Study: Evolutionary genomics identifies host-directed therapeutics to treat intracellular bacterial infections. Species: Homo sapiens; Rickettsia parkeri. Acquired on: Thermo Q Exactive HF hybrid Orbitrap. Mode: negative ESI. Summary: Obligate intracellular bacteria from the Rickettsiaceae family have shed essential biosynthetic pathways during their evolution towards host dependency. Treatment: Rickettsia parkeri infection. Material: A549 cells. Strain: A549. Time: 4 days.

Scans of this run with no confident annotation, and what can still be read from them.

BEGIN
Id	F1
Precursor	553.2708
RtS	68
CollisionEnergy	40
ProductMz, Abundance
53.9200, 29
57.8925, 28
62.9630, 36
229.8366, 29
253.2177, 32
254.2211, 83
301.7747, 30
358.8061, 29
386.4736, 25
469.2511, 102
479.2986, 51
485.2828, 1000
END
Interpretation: Tentative composition C30H43NaO6P-. This ion alone may not settle the call. Estimated probability 0.65.
Peaks:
  469.2511 = C28H38O4P- loss of C2H5NaO2
  485.2828 = C29H42O4P- loss of CHNaO2

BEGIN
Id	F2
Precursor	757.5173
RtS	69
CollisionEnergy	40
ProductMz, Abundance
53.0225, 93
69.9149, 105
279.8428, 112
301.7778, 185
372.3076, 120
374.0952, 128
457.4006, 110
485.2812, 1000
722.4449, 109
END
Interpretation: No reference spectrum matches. Ranked ion formulas (unconfirmed): C47H69N2O6- (45% of fragment height).

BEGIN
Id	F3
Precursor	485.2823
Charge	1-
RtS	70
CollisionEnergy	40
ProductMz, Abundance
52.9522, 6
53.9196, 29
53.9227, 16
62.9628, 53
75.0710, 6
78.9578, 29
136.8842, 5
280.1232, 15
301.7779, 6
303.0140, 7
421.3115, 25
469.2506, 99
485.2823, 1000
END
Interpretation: Tentative composition C29H42O4P-. This scan alone may not settle the call.

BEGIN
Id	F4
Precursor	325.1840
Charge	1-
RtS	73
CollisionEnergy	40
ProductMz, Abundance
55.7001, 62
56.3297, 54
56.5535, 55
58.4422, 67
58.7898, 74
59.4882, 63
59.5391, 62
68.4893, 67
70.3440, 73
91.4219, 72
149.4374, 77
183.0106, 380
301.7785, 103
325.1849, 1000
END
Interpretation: Tentative composition C18H29O3S-. This scan alone may not settle the call.

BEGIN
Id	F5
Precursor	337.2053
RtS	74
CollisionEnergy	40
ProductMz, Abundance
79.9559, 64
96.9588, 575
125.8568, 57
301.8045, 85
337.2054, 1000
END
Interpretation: Composition C16H33O5S-; not identified further. This scan alone may not settle the call.

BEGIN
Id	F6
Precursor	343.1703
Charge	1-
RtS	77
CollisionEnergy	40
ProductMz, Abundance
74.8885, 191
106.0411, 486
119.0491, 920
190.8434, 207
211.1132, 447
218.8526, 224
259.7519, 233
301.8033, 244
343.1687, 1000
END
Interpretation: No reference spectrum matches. Ranked ion formulas (unconfirmed): C19H24ClN4- (50% of fragment height).

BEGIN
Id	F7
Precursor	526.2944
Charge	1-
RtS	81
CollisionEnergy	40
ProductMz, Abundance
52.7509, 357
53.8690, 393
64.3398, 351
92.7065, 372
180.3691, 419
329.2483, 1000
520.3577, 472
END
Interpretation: Tentative composition C27H45NO7P-. This scan alone may not settle the call. Some main peaks are unassigned, so the spectrum may be mixed.

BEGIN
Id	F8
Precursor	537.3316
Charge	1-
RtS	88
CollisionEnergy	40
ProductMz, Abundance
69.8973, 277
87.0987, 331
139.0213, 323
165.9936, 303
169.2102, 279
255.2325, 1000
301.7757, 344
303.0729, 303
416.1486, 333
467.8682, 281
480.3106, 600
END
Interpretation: Tentative composition C25H50N2O8P-. This scan alone may not settle the call. Some main peaks are unassigned, so the spectrum may be mixed.

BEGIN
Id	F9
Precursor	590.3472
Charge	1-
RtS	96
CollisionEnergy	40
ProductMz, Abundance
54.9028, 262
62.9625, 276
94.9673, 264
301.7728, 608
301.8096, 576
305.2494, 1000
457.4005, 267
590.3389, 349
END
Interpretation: Likely the lipid LPC 20:3 (C28H52NO7P, [M+HCOO]-). Some main peaks are unassigned, so the spectrum may be mixed.

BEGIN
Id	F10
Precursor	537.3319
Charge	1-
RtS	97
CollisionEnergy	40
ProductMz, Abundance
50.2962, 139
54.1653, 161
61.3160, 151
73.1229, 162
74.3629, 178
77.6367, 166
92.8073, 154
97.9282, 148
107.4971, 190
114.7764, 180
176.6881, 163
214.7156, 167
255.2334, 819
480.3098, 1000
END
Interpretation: Tentative composition C25H50N2O8P-. This scan alone may not settle the call. Some main peaks are unassigned, so the spectrum may be mixed.

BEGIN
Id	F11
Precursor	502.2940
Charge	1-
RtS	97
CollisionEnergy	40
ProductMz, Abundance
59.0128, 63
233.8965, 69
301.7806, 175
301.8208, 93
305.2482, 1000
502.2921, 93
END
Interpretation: Likely the lipid LPE 20:3 (C25H46NO7P, [M-H]-). Estimated probability 0.77.
Peaks:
  59.0128 = C2H3O2-
  305.2482 = C20H33O2- loss of C5H12NO5P
  502.2921 = C25H45NO7P- (precursor)

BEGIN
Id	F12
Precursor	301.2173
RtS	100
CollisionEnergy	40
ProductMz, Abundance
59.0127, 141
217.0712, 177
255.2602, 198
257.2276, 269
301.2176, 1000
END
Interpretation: Tentative composition C20H29O2-. This scan alone may not settle the call.

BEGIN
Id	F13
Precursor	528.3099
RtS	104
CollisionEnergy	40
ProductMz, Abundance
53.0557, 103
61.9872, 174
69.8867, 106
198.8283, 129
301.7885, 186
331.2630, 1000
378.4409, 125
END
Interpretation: Tentative composition C27H47NO7P-. Estimated probability 0.51.
Peaks:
  331.2630 = C22H35O2- loss of C5H12NO5P

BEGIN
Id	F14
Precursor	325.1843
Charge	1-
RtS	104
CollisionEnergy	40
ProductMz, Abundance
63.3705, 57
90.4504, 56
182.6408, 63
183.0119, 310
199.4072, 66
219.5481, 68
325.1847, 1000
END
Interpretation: Tentative composition C18H29O3S-. This scan alone may not settle the call.

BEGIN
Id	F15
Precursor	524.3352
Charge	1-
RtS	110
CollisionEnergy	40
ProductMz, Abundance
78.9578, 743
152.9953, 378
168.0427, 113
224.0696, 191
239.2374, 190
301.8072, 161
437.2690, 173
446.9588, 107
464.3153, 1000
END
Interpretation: C25H51NO8P-; most likely C24H50NO6P as [M+HCOO]-. No structure assigned. Class: Glycerophospholipids. Estimated probability 0.96.
Peaks:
  152.9953 = C3H6O5P-
  168.0427 = C4H11NO4P-
  224.0696 = C7H15NO5P-
  239.2374 = C16H31O-
  437.2690 = C24H40NO4P-•
  464.3153 = C23H47NO6P- loss of C2H4O2

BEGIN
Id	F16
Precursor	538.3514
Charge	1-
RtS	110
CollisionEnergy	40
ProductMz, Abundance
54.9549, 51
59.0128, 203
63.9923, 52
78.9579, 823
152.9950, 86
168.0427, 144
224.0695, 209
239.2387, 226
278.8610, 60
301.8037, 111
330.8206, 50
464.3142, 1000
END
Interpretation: A weak lead: LPC O-16:1, C24H50NO6P, [M+CH3COO]-. Estimated probability 0.58.
Peaks:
  59.0128 = C2H3O2-
  152.9950 = C3H6O5P-
  168.0427 = C4H11NO4P-
  224.0695 = C7H15NO5P-
  239.2387 = C16H31O-
  464.3142 = C23H47NO6P- loss of C3H6O2

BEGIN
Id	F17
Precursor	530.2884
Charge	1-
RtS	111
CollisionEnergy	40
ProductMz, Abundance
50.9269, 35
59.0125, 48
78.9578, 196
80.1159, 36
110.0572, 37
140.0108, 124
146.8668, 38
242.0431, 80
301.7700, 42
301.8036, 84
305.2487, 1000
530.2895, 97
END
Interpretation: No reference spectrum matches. Ranked ion formulas (unconfirmed): C28H40N3O7- (58% of fragment height).

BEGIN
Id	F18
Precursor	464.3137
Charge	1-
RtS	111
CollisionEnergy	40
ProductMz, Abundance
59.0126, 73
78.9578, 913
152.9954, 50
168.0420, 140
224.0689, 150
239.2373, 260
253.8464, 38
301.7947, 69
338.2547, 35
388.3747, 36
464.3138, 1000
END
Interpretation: Tentative composition C23H47NO6P-.

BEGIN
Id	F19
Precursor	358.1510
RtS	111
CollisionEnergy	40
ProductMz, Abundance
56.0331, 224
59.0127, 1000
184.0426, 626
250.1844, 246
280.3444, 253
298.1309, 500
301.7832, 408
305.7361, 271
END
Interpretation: Tentative composition C16H24NO8-. Some main peaks are unassigned, so the spectrum may be mixed.
